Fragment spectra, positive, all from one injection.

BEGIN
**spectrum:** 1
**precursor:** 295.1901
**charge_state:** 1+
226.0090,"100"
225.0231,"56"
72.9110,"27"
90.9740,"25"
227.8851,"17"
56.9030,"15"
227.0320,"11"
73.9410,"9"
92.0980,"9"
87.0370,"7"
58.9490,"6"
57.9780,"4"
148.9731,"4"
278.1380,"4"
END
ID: Reads as siloxane background ion. This scan alone may not settle the call. Elutes at 36.7 min.

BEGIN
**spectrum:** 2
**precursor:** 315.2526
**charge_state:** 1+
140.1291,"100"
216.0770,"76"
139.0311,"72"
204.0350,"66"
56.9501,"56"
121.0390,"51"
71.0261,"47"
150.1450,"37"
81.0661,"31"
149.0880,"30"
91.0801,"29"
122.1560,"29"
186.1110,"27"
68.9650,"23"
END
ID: Tentative composition C18H35O4+. This scan alone may not settle the call. Some main peaks are unassigned, so the spectrum may be mixed. Elutes at 36.7 min.

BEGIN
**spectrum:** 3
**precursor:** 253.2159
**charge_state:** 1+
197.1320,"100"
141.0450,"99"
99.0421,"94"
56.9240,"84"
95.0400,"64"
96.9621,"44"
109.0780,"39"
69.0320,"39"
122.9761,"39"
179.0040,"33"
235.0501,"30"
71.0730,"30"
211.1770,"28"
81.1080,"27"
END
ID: Unassigned. Elutes at 36.7 min.

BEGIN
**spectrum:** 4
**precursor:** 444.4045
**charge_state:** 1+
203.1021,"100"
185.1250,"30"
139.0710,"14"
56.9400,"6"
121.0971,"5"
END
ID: Ion formula C26H54NO4+; adduct and structure open. This scan alone may not settle the call. Some main peaks are unassigned, so the spectrum may be mixed. Elutes at 36.7 min.

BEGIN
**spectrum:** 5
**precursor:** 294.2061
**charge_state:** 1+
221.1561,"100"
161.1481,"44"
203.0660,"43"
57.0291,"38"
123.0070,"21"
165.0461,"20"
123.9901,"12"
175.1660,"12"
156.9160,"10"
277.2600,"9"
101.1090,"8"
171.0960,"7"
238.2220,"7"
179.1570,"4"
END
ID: Tentative composition C17H28NO3+. Some main peaks are unassigned, so the spectrum may be mixed. Elutes at 36.7 min.

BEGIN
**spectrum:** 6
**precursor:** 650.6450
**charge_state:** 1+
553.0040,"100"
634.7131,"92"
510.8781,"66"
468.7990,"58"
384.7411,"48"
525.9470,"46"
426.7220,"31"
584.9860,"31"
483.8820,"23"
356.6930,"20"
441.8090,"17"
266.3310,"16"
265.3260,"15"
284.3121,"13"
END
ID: Reads as inorganic or metal-containing ion. Elutes at 36.7 min.

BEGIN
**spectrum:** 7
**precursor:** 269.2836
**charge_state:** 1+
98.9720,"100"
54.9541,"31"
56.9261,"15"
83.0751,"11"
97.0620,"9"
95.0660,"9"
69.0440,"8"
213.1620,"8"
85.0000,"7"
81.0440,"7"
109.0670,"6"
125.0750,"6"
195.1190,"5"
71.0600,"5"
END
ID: Unassigned. Elutes at 36.7 min.

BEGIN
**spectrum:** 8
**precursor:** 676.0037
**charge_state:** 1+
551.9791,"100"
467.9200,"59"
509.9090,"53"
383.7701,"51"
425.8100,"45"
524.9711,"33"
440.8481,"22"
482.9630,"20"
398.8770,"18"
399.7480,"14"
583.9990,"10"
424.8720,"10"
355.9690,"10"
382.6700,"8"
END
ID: Reads as inorganic or metal-containing ion. Elutes at 36.7 min.

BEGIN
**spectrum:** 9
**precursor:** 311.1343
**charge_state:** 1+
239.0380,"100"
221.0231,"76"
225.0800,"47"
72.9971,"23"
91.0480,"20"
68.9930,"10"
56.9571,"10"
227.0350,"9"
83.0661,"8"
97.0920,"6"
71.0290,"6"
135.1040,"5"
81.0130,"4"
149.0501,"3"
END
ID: Reads as siloxane background ion. This scan alone may not settle the call. Elutes at 36.7 min.

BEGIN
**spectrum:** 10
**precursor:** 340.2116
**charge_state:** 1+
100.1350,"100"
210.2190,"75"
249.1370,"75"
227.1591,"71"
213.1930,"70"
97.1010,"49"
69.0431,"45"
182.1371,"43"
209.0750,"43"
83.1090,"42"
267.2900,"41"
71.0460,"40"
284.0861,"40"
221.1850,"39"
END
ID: No confident match or formula. Elutes at 36.7 min.

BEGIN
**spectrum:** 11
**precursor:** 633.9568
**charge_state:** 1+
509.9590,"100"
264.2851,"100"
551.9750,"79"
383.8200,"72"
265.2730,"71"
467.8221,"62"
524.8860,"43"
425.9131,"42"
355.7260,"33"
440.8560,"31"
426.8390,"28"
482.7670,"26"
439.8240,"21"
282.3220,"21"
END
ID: Reads as inorganic or metal-containing ion. Elutes at 36.7 min.

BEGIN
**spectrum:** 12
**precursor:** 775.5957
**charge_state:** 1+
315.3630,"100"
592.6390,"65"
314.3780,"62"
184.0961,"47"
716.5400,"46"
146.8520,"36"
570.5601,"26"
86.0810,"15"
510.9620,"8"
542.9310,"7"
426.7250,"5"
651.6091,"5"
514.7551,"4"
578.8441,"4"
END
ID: Tentative composition C42H84N2O8P+. Elutes at 36.7 min.

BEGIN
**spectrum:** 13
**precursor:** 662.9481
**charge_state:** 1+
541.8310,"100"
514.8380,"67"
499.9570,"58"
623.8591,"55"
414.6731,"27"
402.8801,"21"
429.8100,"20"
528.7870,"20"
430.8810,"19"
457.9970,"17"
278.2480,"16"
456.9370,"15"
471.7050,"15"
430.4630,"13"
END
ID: Reads as inorganic or metal-containing ion. Elutes at 36.7 min.

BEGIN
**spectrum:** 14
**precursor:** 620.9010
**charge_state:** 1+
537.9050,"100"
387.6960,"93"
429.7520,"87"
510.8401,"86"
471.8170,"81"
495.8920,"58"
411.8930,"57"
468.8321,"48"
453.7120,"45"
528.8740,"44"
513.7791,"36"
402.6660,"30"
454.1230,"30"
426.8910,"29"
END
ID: Reads as inorganic or metal-containing ion. Elutes at 36.7 min.

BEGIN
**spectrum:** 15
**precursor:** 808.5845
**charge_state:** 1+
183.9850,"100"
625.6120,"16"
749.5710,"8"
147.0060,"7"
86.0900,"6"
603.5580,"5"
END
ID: Tentative composition C46H83NO8P+. Some main peaks are unassigned, so the spectrum may be mixed. Elutes at 36.7 min.

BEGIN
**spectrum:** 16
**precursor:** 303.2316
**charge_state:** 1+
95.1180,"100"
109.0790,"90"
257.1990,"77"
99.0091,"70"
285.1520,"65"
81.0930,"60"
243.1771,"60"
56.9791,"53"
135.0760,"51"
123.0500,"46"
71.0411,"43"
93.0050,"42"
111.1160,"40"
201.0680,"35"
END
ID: Tentative composition C20H31O2+. Some main peaks are unassigned, so the spectrum may be mixed. Elutes at 36.7 min.

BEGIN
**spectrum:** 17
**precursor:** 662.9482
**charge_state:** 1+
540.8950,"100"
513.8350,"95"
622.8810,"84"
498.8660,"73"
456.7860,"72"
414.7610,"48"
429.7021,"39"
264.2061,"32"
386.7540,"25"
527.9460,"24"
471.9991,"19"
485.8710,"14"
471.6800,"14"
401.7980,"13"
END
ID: Reads as inorganic or metal-containing ion. Elutes at 36.7 min.

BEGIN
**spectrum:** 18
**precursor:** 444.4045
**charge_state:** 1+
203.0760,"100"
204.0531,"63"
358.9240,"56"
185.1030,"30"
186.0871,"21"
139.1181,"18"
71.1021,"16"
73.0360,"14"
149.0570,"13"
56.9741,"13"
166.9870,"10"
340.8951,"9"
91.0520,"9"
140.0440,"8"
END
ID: Tentative composition C26H54NO4+. This scan alone may not settle the call. Some main peaks are unassigned, so the spectrum may be mixed. Elutes at 36.7 min.

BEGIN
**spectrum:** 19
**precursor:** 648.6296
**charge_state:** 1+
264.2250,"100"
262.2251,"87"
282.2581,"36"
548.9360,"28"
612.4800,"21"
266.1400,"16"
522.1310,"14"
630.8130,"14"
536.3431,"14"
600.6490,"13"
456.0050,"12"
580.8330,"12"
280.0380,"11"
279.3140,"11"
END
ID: Tentative composition C42H82NO3+. Some main peaks are unassigned, so the spectrum may be mixed. Elutes at 36.7 min.

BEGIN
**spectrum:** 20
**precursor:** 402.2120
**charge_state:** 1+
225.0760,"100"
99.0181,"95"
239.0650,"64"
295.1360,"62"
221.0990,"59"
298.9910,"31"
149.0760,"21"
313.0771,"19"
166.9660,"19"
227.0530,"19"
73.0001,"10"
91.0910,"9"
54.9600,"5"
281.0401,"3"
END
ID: Reads as siloxane background ion. This scan alone may not settle the call. Elutes at 36.7 min.

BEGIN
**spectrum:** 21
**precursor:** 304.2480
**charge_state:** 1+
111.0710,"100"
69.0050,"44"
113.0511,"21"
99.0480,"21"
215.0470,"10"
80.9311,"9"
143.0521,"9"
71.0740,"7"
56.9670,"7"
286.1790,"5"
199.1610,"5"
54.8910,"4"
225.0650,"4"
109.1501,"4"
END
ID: Tentative composition C16H34NO4+. This ion alone may not settle the call. Some main peaks are unassigned, so the spectrum may be mixed. Elutes at 36.7 min.

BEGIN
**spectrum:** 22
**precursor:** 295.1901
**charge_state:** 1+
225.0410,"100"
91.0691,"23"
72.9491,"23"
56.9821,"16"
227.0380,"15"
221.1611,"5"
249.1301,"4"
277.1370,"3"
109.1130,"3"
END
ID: Reads as siloxane background ion. This scan alone may not settle the call. Elutes at 36.7 min.

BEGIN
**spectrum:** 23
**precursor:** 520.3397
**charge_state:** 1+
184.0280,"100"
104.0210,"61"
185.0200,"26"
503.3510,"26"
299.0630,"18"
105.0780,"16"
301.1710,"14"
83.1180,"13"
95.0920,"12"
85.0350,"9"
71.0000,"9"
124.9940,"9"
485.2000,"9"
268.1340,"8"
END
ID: Ion formula C26H51NO7P+; adduct and structure open. This scan alone may not settle the call. Some main peaks are unassigned, so the spectrum may be mixed. Elutes at 36.7 min.

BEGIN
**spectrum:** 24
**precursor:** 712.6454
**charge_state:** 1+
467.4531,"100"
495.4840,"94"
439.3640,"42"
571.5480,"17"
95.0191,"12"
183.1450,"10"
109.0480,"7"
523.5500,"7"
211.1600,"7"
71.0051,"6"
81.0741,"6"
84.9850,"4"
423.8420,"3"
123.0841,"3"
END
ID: Tentative composition C43H86NO6+. Elutes at 36.7 min.

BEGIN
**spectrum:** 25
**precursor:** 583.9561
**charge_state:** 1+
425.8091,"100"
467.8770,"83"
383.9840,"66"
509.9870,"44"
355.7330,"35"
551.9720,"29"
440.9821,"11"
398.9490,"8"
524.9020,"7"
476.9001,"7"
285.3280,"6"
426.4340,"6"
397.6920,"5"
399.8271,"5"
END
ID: Reads as inorganic or metal-containing ion. Elutes at 36.7 min.

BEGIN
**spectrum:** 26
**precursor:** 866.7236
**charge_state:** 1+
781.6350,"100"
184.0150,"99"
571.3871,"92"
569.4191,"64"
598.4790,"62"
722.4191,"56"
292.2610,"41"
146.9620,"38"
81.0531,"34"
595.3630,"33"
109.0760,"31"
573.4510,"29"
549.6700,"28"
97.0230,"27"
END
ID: Ion formula C55H96NO6+; adduct and structure open. Elutes at 36.7 min.

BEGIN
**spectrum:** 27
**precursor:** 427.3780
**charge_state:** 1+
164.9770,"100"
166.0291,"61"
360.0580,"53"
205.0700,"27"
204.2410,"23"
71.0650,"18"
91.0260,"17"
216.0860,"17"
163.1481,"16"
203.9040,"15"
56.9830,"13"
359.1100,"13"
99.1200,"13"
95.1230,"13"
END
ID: Ion formula C26H51O4+; adduct and structure open. This scan alone may not settle the call. Some main peaks are unassigned, so the spectrum may be mixed. Elutes at 36.7 min.

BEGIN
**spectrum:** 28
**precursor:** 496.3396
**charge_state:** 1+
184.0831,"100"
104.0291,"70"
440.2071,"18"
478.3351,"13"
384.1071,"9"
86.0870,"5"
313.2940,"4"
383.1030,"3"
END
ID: Ion formula C24H51NO7P+; adduct and structure open. This scan alone may not settle the call. Elutes at 36.7 min.

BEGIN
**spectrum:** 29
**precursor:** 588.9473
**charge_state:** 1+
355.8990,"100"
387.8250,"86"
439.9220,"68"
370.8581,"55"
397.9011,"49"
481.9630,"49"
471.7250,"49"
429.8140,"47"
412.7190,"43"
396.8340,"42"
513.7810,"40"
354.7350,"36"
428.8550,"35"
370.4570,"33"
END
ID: Reads as inorganic or metal-containing ion. Elutes at 36.7 min.

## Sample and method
Organism: Homo sapiens
Mass spectrometer: Orbitrap Eclipse
Study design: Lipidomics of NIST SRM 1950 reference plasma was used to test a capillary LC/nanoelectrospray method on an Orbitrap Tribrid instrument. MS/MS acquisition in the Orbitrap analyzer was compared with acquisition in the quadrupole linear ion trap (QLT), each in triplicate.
Method: MS/MS in quadrupole linear ion trap
Material: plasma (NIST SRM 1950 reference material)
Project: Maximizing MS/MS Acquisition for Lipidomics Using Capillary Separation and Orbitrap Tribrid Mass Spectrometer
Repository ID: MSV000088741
